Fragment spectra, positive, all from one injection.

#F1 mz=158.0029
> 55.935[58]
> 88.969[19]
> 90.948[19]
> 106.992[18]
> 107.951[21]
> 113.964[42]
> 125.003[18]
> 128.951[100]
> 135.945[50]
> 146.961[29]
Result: Likely inorganic or metal-containing ion. (p = 0.80). Retention time: 0.1 min.

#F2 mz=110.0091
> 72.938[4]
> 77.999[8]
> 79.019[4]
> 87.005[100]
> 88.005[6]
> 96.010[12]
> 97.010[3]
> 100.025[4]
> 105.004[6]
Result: Probably not a sample metabolite as such: magnesium adduct ion, MgC3H4NO2+. (p = 0.94). Retention time: 0.1 min.

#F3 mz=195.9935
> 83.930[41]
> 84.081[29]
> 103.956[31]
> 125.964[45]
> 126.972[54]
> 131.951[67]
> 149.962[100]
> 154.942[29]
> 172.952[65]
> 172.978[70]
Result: Likely inorganic or metal-containing ion. (p = 0.80). Retention time: 0.2 min.

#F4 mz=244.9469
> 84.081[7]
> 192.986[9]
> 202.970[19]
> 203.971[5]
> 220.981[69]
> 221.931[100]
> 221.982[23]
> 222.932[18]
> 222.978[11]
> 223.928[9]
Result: Likely inorganic or metal-containing ion. (p = 0.80). Retention time: 0.2 min.

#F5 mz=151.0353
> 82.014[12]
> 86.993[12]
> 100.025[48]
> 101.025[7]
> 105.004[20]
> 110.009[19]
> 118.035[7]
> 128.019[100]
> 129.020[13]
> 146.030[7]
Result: Probably not a sample metabolite as such: magnesium adduct ion, MgC5H7N2O2+. (p = 0.79). Retention time: 0.2 min.

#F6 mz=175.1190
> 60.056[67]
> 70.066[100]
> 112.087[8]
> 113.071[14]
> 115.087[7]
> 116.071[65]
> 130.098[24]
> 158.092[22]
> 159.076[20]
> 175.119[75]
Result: [M+H]+ of C6H14N4O2; best candidate, uncertain: Arginine, NC(N)=NCCCC(N)C(=O)O. Likely class: Carboxylic acids and derivatives. (p = 0.68). Retention time: 0.2 min.
Peak assignments: 175.119 = C6H15N4O2+ precursor; 158.092 = C6H12N3O2+; 130.098 = C5H12N3O+; 116.071 = C5H10NO2+; 115.087 = C5H11N2O+; 113.071 = C5H9N2O+; 112.087 = C5H10N3+; 70.066 = C4H8N+
Possible structures for C6H14N4O2 [M+H]+ (probability): 0.68 Arginine, NC(N)=NCCCC(N)C(=O)O; 0.32 not listed

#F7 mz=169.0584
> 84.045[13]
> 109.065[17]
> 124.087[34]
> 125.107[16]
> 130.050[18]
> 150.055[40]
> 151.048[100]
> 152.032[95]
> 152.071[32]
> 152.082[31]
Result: [M+Na]+ of C5H10N2O3; best candidate, uncertain: Glutamine, NC(=O)CCC(N)C(=O)O. (p = 0.57). Retention time: 0.3 min.
Peak assignments: 152.032 = C5H7NNaO3+; 151.048 = C5H8N2NaO2+; 130.050 = C5H8NO3+; 84.045 = C4H6NO+
Possible structures for C5H10N2O3 [M+Na]+ (probability): 0.57 Glutamine, NC(=O)CCC(N)C(=O)O; 0.43 not listed

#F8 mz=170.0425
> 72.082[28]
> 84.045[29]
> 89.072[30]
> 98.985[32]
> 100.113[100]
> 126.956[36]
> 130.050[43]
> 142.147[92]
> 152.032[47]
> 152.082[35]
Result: Likely formula C5H9NO4 ([M+Na]+, ion C5H9NNaO4+). Much of the strong signal is not assigned to this ion. Retention time: 0.3 min.

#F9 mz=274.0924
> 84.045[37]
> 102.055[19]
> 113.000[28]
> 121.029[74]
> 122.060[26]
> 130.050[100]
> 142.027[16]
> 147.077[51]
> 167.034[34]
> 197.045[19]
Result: Best ion formula, uncertain: C11H16NO7+. (p = 0.89). Retention time: 0.3 min.
Peak assignments: 197.045 = C9H9O5+; 167.034 = C8H7O4+; 142.027 = C6H6O4+•; 130.050 = C5H8NO3+; 122.060 = C7H8NO+; 121.029 = C7H5O2+; 102.055 = C4H8NO2+; 84.045 = C4H6NO+
Possible structures (probability): 0.30 N-acetylneuraminate, CC(=O)NC1C(O)CC(O)(C(=O)O)OC1C(O)C(O)CO as [M+H-2H2O]+; 0.11 5-N-Acetyl-2-deoxy-2,3-didehydro-neuraminic acid, CC(=O)NC1C(O)C=C(C(=O)O)OC1C(O)C(O)CO as [M+H-H2O]+; 0.03 CC1=NC2C(C=C(C(=O)O)OC2C(O)C(O)CO)O1 as [M+H]+; 0.56 not listed

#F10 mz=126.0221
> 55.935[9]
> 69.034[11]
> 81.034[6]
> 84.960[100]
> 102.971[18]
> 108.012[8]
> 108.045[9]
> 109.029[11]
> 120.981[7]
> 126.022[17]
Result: The ion is C2H8NO3S+. Much of the strong signal is not assigned to this ion. Retention time: 0.3 min.

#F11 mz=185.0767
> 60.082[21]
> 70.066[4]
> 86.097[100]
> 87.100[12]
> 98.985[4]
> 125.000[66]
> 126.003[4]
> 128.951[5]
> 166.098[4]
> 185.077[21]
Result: C5H15NO4P, seen as [M]+; assigned to Phosphocholine, C[N+](C)(C)CCOP(=O)([O-])O. What was isolated is the M+1 isotope of that ion. (p = 0.90). Retention time: 0.3 min.

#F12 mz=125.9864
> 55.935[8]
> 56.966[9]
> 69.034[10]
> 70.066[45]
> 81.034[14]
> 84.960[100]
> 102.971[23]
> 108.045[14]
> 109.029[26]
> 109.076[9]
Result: Probably not a sample metabolite as such: calcium adduct ion, CaC3H4NO2+. (p = 0.65). Retention time: 0.3 min.

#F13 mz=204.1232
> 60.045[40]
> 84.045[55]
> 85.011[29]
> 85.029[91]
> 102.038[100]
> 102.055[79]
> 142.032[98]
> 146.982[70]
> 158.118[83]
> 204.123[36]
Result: The ion is C9H18NO4+. (p = 0.99). Retention time: 0.3 min.
Peak assignments: 204.123 = C9H18NO4+ precursor; 158.118 = C8H16NO2+; 102.055 = C4H8NO2+; 85.029 = C4H5O2+; 84.045 = C4H6NO+; 60.045 = C2H6NO+

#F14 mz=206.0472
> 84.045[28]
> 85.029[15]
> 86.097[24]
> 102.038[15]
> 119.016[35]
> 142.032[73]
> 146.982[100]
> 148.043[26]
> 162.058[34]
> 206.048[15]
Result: Mass differences fit CO2 to 162.058, CH2O2 + H2O to 142.032. Low-mass fragments fit 86.097 C5H12N+, 85.029 C4H5O2+, 84.045 C4H6NO+. Retention time: 0.4 min.

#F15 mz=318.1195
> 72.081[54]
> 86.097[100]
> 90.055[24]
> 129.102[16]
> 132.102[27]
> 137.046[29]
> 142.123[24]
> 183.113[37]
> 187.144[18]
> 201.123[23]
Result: Low-mass fragments fit 142.123 C8H16NO+, 137.046 C5H5N4O+, 132.102 C6H14NO2+, 129.102 C6H13N2O+, 90.055 C3H8NO2+, 86.097 C5H12N+. Retention time: 0.4 min.

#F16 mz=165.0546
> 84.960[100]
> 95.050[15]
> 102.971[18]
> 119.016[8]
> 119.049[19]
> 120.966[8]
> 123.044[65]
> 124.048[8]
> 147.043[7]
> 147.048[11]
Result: The ion is C9H9O3+. Retention time: 0.4 min.

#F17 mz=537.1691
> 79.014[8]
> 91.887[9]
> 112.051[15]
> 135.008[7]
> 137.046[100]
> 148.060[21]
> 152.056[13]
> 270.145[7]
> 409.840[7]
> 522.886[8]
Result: Best ion formula, uncertain: C20H25N8O10+. A better scan would help confirm this. (p = 0.74). Retention time: 0.4 min.
Peak assignments: 270.145 = C12H20N3O4+; 148.060 = C5H10NO4+; 137.046 = C5H5N4O+; 112.051 = C4H6N3O+
Possible structures for C10H12N4O5 [2M+H]+ (probability): 0.17 Inosine, O=c1nc[nH]c2c1ncn2C1OC(CO)C(O)C1O; 0.83 not listed

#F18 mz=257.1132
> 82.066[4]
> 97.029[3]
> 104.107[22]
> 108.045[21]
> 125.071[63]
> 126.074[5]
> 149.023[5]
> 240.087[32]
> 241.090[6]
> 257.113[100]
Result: [M+H]+ of C11H16N2O5; best candidate, uncertain: 1-(beta-Ribofuranosyl)-1,4-dihydronicotinamide, NC(=O)C1=CN(C2OC(CO)C(O)C2O)C=CC1. Likely class: Organooxygen compounds. (p = 0.53). Retention time: 0.4 min.
Peak assignments: 257.113 = C11H17N2O5+ precursor; 240.087 = C11H14NO5+; 149.023 = C8H5O3+; 125.071 = C6H9N2O+; 108.045 = C6H6NO+; 104.107 = C5H14NO+; 97.029 = C5H5O2+; 82.066 = C5H8N+
Possible structures for C11H16N2O5 [M+H]+ (probability): 0.53 1-(beta-Ribofuranosyl)-1,4-dihydronicotinamide, NC(=O)C1=CN(C2OC(CO)C(O)C2O)C=CC1; 0.04 O=C(NC1OC(CO)C(O)C1O)C1=CN=CCC1; 0.43 not listed

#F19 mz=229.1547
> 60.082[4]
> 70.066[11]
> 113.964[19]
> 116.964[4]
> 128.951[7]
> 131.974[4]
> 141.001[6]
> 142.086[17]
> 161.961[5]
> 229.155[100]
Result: The ion is C11H21N2O3+. Retention time: 0.4 min.

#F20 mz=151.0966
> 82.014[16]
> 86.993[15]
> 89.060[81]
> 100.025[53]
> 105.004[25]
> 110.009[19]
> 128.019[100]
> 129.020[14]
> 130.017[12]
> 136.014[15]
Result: The ion is C6H15O4+. Much of the strong signal is not assigned to this ion. Retention time: 0.4 min.

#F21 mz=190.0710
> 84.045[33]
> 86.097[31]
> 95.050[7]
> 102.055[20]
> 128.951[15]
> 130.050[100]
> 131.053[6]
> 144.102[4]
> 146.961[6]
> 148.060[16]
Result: [M+H]+ of C7H11NO5; best candidate, uncertain: N-acetyl-dl-glutamic acid, CC(=O)NC(CCC(=O)O)C(=O)O. Likely class: Carboxylic acids and derivatives. (p = 0.60). Retention time: 0.4 min.
Peak assignments: 148.060 = C5H10NO4+; 130.050 = C5H8NO3+; 102.055 = C4H8NO2+; 95.050 = C6H7O+; 84.045 = C4H6NO+
Possible structures for C7H11NO5 [M+H]+ (probability): 0.60 N-acetyl-dl-glutamic acid, CC(=O)NC(CCC(=O)O)C(=O)O; 0.40 not listed

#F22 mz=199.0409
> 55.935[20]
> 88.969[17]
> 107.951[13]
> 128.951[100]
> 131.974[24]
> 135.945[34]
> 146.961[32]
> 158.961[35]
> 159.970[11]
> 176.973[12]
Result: Likely inorganic or metal-containing ion. (p = 0.80). Retention time: 0.4 min.

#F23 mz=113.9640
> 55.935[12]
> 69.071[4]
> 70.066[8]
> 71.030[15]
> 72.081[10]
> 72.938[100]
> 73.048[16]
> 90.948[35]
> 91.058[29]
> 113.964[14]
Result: Probably not a sample metabolite as such: iron adduct ion, FeC2H4NO+. (p = 0.97). Retention time: 0.4 min.

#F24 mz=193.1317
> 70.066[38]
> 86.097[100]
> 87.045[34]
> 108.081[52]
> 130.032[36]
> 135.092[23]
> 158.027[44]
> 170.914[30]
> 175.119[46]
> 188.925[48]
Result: Low-mass fragments fit 135.092 C8H11N2+, 86.097 C5H12N+. Retention time: 0.4 min.

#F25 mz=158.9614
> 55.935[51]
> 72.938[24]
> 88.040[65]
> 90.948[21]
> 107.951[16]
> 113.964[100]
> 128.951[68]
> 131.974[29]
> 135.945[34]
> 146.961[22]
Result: Likely inorganic or metal-containing ion. (p = 0.80). Retention time: 0.4 min.

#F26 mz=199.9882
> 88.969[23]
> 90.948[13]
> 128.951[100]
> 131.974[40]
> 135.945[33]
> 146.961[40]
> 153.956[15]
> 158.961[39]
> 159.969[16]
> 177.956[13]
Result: Likely inorganic or metal-containing ion. (p = 0.80). Retention time: 0.4 min.

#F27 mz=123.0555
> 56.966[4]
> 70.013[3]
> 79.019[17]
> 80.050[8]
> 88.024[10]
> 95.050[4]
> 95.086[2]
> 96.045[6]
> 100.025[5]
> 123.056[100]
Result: [M+H]+ of C6H6N2O, probably Nicotinamide, NC(=O)c1cccnc1. Retention time: 0.5 min.

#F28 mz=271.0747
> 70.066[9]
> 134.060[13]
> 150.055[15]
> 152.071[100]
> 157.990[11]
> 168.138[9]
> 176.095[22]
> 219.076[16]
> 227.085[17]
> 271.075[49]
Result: Likely formula C11H14N2O4S ([M+H]+, ion C11H15N2O4S+). (p = 0.77). Retention time: 0.5 min.
Peak assignments: 271.075 = C11H15N2O4S+ precursor; 227.085 = C10H15N2O2S+; 219.076 = C11H11N2O3+; 176.095 = C10H12N2O+•; 152.071 = C8H10NO2+; 150.055 = C8H8NO2+; 134.060 = C8H8NO+; 70.066 = C4H8N+
Possible structures for C11H14N2O4S [M+H]+ (probability): 0.23 Cc1ncc(CO)c(C2NC(C(=O)O)CS2)c1O; 0.04 Cc1ncc(CO)c(C=NC(CS)C(=O)O)c1O (in silico); 0.73 not listed

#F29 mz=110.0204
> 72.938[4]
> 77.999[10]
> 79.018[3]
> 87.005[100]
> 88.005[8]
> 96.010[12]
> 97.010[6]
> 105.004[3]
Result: Probably not a sample metabolite as such: magnesium adduct ion, MgC2H4N3O+. A better scan would help confirm this. (p = 0.89). Retention time: 0.5 min.

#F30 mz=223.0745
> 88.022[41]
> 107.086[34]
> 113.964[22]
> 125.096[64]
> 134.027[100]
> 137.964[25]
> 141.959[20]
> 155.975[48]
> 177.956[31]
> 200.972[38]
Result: [M+H]+ of C7H14N2O4S, probably Cystathionine, NC(CCSCC(N)C(=O)O)C(=O)O. Much of the strong signal is not assigned to this ion. Retention time: 0.5 min.

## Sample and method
Source: Homo sapiens
MS platform: Q Exactive
Study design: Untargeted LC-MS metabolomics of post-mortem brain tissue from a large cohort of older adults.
Material: brain tissue
Project: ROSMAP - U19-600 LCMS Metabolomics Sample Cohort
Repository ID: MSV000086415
